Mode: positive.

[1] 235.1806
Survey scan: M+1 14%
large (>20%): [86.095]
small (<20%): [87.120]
Tentative composition C14H23N2O+. RT 56.0 min. Collision energy 35.
Peak formulas, by exact mass: m/z 86.095 C5H12N+

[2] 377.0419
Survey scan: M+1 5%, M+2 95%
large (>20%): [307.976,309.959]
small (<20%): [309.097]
Likely inorganic or metal-containing ion. RT 56.4 min. Collision energy 35.

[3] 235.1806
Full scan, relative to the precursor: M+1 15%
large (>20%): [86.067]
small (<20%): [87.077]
Tentative composition C14H23N2O+. Some main peaks are unassigned, so the spectrum may be mixed. RT 56.0 min. Collision energy 35.

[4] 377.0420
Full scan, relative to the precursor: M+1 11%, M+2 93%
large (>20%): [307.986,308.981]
Likely inorganic or metal-containing ion. A better scan would help confirm this. RT 56.2 min. Collision energy 35.

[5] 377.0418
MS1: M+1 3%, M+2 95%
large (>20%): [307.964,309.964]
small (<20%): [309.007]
Likely inorganic or metal-containing ion. RT 56.4 min. Collision energy 35.

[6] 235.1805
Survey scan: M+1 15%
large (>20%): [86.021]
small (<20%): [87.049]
Tentative composition C14H23N2O+. Some main peaks are unassigned, so the spectrum may be mixed. RT 55.9 min. Collision energy 35.

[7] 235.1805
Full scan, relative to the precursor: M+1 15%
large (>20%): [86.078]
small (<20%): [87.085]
Tentative composition C14H23N2O+. Some main peaks are unassigned, so the spectrum may be mixed. RT 56.1 min. Collision energy 35.

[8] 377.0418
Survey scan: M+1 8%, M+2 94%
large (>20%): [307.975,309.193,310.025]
Likely inorganic or metal-containing ion. A better scan would help confirm this. RT 55.9 min. Collision energy 35.

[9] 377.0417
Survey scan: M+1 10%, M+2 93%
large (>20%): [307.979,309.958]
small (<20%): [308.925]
Likely inorganic or metal-containing ion. A better scan would help confirm this. RT 56.3 min. Collision energy 35.

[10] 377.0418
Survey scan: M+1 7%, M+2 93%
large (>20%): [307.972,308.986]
Likely inorganic or metal-containing ion. A better scan would help confirm this. RT 56.0 min. Collision energy 35.

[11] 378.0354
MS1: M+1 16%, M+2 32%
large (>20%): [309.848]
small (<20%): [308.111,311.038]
Likely inorganic or metal-containing ion. A better scan would help confirm this. RT 56.2 min. Collision energy 35.

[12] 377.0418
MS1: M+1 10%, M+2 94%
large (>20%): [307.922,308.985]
Likely inorganic or metal-containing ion. A better scan would help confirm this. RT 55.9 min. Collision energy 35.

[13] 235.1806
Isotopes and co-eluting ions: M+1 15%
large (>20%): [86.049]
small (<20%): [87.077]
Tentative composition C14H23N2O+. Some main peaks are unassigned, so the spectrum may be mixed. RT 56.3 min. Collision energy 35.

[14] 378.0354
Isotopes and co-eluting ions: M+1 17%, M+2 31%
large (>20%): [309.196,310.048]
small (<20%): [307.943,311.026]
Likely inorganic or metal-containing ion. A better scan would help confirm this. RT 56.1 min. Collision energy 35.

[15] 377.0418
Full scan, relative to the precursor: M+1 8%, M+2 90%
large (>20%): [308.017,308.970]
Likely inorganic or metal-containing ion. A better scan would help confirm this. RT 56.3 min. Collision energy 35.

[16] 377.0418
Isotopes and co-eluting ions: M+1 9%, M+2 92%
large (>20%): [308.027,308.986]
Likely inorganic or metal-containing ion. A better scan would help confirm this. RT 56.1 min. Collision energy 35.

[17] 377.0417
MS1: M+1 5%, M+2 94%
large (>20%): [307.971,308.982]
Likely inorganic or metal-containing ion. A better scan would help confirm this. RT 56.1 min. Collision energy 35.

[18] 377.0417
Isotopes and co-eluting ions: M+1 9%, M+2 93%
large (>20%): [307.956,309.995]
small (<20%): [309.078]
Likely inorganic or metal-containing ion. A better scan would help confirm this. RT 55.9 min. Collision energy 35.

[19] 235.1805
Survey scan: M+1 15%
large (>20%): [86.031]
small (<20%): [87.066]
Tentative composition C14H23N2O+. Some main peaks are unassigned, so the spectrum may be mixed. RT 56.4 min. Collision energy 35.

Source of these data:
Listed for the study as a whole: Jatropha curcas, blank sample
MS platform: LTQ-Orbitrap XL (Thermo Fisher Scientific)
This injection: isolate: KDRI2022_SE15_JC0001; dev stage: stage 1 (female flower-buds); tissue: fruit
Study: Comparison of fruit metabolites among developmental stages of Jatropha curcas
